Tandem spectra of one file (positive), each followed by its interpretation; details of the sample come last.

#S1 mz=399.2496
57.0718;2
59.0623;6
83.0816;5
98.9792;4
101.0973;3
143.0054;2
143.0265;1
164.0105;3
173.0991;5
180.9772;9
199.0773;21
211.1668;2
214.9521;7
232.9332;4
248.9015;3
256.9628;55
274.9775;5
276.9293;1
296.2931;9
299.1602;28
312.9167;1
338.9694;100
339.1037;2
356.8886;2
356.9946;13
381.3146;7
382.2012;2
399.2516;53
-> Tentative composition C18H40O7P+. Retention time: 7 s.

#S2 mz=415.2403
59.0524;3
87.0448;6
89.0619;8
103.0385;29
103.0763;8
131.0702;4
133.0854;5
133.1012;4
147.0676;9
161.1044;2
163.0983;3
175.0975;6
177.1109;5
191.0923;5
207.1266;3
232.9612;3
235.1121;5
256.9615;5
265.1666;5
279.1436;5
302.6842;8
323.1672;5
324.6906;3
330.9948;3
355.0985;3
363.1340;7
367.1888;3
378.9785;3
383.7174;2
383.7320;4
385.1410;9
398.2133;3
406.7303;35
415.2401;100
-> Fragments with one fitting formula: 103.0763 C5H11O2+, 103.0385 C4H7O3+, 87.0448 C4H7O2+. Retention time: 19 s.

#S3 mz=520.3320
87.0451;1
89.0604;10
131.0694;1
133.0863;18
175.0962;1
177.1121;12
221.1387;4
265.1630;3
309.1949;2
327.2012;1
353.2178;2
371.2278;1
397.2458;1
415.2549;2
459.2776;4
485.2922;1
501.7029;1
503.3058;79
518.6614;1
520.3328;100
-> Neutral losses: NH3 to 503.3058. Peaks explained: 503.3058 C22H47O12+, 133.0863 C6H13O3+. [M+NH4]+ of C22H46O12, probably undecaethylene glycol, OCCOCCOCCOCCOCCOCCOCCOCCOCCOCCOCCO. Retention time: 21 s.
Candidates for C22H46O12 [M+NH4]+, with the chance of each: undecaethylene glycol, OCCOCCOCCOCCOCCOCCOCCOCCOCCOCCOCCO: 85% | something else: 15%

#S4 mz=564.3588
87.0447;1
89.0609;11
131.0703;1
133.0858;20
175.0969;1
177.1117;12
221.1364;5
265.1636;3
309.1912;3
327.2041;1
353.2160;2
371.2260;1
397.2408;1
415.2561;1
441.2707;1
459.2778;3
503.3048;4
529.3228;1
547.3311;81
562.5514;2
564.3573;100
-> Fragments: 547.3311 C24H51O13+, 177.1117 C8H17O4+, 133.0858 C6H13O3+, 89.0609 C4H9O2+. [M+NH4]+ of C24H50O13, probably dodecaethylene glycol, OCCOCCOCCOCCOCCOCCOCCOCCOCCOCCOCCOCCO. Likely class: Organooxygen compounds. Retention time: 22 s.
Candidates for C24H50O13 [M+NH4]+, with the chance of each: dodecaethylene glycol, OCCOCCOCCOCCOCCOCCOCCOCCOCCOCCOCCOCCO: 80% | something else: 20%

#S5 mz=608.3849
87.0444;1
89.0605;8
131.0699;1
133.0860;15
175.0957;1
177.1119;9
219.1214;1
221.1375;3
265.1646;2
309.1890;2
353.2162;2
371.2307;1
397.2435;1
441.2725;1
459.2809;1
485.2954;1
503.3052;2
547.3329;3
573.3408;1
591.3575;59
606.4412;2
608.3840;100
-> Fragments: 591.3575 C26H55O14+, 547.3329 C24H51O13+, 221.1375 C10H21O5+, 177.1119 C8H17O4+, 133.0860 C6H13O3+, 89.0605 C4H9O2+. [M+NH4]+ of C26H54O14; best candidate, uncertain: HO-PEG13-OH, OCCOCCOCCOCCOCCOCCOCCOCCOCCOCCOCCOCCOCCO. Retention time: 22 s.
Candidates for C26H54O14 [M+NH4]+, with the chance of each: HO-PEG13-OH, OCCOCCOCCOCCOCCOCCOCCOCCOCCOCCOCCOCCOCCO: 68% | something else: 32%

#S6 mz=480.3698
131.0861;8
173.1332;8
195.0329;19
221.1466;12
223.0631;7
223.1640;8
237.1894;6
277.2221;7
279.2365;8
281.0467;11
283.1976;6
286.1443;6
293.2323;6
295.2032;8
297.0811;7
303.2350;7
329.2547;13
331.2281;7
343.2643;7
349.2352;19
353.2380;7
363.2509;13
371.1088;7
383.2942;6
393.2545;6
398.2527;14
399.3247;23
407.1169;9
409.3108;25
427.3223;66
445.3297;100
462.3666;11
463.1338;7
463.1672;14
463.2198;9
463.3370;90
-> Fragments with one fitting formula: 173.1332 C13H17+, 131.0861 C10H11+. Retention time: 50 s.

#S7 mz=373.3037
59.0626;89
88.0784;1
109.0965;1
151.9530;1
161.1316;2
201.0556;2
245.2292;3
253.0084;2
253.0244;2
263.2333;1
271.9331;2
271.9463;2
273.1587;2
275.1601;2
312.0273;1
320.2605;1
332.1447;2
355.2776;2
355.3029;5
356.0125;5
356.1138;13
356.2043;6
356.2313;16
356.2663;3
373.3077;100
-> Tentative composition C20H41N2O4+. This ion alone may not settle the call. Retention time: 53 s.

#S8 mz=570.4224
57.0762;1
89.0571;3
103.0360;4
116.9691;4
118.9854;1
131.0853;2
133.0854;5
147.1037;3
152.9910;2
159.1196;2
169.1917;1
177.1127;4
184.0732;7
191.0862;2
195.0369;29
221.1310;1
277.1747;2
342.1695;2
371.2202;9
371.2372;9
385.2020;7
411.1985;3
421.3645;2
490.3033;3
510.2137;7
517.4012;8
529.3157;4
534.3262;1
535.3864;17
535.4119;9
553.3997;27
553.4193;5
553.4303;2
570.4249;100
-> Neutral losses: NH3 to 553.3997, H2O + NH3 to 535.3864. Tentative composition C28H60NO10+. This spectrum alone may not be enough to confirm it. Retention time: 61 s.

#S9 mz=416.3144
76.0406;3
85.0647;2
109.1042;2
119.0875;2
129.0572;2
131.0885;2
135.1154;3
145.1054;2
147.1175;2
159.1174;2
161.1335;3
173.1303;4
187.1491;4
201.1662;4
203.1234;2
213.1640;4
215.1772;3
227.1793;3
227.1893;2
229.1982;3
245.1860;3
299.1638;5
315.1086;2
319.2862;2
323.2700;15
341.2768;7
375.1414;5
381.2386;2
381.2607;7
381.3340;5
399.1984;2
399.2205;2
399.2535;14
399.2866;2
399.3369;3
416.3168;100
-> Assigned ions: 227.1793 C17H23+, 213.1640 C16H21+, 187.1491 C14H19+, 161.1335 C12H17+, 159.1174 C12H15+, 147.1175 C11H15+. Tentative composition C26H42NO3+. Retention time: 91 s.

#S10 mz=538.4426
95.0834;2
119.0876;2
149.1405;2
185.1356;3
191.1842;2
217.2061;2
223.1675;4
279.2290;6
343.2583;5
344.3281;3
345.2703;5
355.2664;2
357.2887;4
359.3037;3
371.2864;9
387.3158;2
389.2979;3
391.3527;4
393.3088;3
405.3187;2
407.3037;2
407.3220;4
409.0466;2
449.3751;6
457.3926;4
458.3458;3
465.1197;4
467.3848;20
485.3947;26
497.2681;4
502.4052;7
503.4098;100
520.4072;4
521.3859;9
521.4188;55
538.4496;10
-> Neutral losses: NH3 to 521.4188, H2O + NH3 to 503.4098. Candidate ion formulas, none certain: C30H61NNaO5+ (score 0.10, explains 63%). Retention time: 94 s.

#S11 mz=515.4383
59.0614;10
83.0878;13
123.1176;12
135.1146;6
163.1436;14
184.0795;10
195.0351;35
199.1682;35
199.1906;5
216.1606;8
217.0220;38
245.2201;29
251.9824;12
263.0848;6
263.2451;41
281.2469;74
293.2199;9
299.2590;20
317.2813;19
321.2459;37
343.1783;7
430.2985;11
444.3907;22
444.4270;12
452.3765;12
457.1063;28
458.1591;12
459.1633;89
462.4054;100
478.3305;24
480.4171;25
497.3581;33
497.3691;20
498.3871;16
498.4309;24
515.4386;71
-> Fragments with one fitting formula: 163.1436 C7H19N2O2+, 123.1176 C9H15+, 59.0614 C2H7N2+. Retention time: 109 s.

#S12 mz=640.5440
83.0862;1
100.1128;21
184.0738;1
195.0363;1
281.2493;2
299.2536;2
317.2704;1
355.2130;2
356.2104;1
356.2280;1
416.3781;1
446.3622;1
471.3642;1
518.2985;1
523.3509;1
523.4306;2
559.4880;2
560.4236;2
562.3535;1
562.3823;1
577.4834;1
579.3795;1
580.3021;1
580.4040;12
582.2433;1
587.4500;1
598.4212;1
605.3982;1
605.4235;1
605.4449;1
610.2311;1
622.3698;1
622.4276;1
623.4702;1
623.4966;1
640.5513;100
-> Fragments with one fitting formula: 100.1128 C6H14N+, 83.0862 C6H11+. Retention time: 109 s.

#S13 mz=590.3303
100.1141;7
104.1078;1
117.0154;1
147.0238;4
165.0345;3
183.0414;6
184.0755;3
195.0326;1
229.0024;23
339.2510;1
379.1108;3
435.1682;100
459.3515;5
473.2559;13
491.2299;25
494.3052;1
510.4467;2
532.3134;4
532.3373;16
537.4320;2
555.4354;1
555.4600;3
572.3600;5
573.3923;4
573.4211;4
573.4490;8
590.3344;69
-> Candidate ion formulas, none certain: C32H48NO9+ (score 0.31, explains 58%). Retention time: 121 s.

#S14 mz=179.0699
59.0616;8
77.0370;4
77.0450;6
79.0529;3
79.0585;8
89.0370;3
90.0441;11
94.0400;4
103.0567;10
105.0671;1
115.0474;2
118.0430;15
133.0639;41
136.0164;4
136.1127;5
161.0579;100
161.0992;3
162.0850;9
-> Tentative composition C10H11O3+. Possibly formed in the source. Retention time: 137 s.

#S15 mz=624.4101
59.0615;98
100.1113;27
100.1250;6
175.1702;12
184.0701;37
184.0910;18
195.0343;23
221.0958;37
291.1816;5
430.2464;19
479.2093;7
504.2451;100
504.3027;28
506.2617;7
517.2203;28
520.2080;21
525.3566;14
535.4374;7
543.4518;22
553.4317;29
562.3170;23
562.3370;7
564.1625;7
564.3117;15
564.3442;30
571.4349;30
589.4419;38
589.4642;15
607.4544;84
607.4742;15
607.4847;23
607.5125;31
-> Fragments with one fitting formula: 100.1113 C6H14N+, 59.0615 C2H7N2+. Retention time: 158 s.

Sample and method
Source: Homo sapiens
Material: fasted plasma
Method: positive mode QTOF
Clinical group: bipolar disorder (type I)
Data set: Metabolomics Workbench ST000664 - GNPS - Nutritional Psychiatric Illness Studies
